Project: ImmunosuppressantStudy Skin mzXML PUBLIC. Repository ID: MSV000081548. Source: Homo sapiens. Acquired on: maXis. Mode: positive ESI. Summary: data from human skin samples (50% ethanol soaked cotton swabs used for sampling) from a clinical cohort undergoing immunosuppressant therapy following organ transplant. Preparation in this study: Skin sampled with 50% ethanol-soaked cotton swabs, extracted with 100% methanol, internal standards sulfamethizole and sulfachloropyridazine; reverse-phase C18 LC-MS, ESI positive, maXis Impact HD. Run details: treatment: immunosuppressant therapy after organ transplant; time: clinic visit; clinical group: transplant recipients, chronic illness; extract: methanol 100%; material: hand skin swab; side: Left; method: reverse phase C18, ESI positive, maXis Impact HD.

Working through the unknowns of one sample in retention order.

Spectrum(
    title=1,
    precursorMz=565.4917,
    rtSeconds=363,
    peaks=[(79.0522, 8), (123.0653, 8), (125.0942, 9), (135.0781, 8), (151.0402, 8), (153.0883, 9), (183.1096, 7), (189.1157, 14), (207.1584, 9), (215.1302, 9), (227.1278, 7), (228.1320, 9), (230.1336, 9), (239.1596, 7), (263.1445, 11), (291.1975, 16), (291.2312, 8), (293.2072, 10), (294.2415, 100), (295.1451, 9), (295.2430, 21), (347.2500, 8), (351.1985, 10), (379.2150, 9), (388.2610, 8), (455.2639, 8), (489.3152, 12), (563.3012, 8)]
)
Tentatively the lipid NAE 14:0 (C16H33NO2, [2M+Na]+). Another ion of the same compound would help confirm this.
Annotated peaks: m/z 123.0653 C4H11O4+; m/z 125.0942 C6H14NaO+; m/z 135.0781 C7H12NaO+; m/z 153.0883 C7H14NaO2+; m/z 183.1096 C7H16N2NaO2+; m/z 207.1584 C10H23O4+; m/z 227.1278 C12H19O4+; m/z 293.2072 C16H30NaO3+

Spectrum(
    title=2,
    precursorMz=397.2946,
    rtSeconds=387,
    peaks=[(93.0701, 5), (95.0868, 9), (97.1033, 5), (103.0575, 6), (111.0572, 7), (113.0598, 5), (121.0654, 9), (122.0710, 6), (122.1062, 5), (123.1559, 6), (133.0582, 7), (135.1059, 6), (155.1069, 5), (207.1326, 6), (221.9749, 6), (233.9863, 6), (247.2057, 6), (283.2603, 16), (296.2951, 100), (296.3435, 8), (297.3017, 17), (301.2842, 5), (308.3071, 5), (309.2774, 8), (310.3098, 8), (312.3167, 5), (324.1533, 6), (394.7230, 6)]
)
Best ion formula, uncertain: C23H41O5+. Another ion of the same compound would help confirm this. Much of the strong signal is not assigned to this ion.

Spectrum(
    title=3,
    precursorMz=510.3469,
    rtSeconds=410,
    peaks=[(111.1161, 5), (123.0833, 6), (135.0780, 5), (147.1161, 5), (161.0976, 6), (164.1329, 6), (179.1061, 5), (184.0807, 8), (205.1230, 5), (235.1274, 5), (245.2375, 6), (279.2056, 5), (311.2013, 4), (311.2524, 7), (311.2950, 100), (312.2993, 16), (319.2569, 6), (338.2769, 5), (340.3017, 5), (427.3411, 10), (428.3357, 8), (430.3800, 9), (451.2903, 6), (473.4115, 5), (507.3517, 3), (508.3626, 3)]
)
Low-mass fragments fit 147.1161 C11H15+, 111.1161 C8H15+. No formula scored well. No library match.
